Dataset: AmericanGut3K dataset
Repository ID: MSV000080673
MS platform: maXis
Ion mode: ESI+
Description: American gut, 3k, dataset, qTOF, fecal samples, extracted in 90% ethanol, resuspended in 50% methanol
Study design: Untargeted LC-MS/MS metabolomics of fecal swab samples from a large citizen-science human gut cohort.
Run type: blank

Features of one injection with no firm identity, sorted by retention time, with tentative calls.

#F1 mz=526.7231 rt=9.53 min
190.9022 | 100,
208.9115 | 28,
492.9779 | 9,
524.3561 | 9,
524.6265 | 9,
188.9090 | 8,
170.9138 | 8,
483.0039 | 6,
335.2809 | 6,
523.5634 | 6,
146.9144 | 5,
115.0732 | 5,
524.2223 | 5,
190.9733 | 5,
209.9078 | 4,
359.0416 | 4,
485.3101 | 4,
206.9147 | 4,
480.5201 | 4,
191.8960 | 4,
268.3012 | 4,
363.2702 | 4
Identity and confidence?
Reads as inorganic or metal-containing ion. This scan alone may not settle the call.

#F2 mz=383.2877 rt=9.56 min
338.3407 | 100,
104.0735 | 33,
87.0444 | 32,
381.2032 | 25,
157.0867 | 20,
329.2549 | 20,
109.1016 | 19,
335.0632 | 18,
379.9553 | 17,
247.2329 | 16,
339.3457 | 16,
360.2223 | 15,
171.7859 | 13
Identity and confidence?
Neutral losses: 3 H2O to 329.2549. Small ions: 109.1016 C8H13+, 87.0444 C4H7O2+. No confident formula. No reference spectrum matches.

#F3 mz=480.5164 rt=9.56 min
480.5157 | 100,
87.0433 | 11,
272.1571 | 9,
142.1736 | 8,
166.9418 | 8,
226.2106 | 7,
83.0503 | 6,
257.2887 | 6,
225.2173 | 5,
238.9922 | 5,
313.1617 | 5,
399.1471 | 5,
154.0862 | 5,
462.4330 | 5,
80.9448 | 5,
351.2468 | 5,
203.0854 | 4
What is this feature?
Best ion formula, uncertain: C32H66NO+. This scan alone may not settle the call.

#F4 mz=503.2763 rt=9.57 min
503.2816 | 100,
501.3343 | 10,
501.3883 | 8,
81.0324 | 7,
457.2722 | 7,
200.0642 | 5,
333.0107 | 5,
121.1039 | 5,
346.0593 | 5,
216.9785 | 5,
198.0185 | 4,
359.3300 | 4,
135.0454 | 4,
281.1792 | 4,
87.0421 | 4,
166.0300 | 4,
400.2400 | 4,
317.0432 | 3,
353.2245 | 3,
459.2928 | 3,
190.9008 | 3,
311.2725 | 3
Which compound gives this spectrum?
Neutral losses: CH2O2 to 457.2722. No confident formula. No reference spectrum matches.

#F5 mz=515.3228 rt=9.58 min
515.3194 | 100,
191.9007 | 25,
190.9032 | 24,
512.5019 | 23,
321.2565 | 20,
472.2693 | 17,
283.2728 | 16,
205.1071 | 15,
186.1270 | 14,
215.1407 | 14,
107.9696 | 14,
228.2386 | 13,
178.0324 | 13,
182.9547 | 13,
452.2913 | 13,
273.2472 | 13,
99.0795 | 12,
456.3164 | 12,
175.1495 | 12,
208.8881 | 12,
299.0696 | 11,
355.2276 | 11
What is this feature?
Best ion formula, uncertain: C27H47O9+. This scan alone may not settle the call.

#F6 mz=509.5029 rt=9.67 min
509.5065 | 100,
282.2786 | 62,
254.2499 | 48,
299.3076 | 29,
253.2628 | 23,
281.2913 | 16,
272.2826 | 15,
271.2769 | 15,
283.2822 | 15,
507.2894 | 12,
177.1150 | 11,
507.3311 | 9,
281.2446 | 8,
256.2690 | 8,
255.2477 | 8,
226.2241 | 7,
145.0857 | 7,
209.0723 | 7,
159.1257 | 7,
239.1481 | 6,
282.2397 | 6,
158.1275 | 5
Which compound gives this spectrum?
The ion is C32H65N2O2+. This scan alone may not settle the call.

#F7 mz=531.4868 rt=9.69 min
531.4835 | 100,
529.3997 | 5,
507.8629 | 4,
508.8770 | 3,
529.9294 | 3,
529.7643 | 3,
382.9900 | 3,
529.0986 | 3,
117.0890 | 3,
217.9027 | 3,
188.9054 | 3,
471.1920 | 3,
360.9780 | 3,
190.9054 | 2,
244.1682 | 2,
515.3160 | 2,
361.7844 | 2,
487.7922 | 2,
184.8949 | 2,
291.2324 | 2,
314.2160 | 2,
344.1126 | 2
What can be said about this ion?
The ion is C32H64N2NaO2+. This ion alone may not settle the call.

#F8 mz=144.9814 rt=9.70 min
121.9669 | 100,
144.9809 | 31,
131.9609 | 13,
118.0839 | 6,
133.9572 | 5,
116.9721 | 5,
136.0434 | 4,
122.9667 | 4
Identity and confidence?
Reads as inorganic or metal-containing ion.
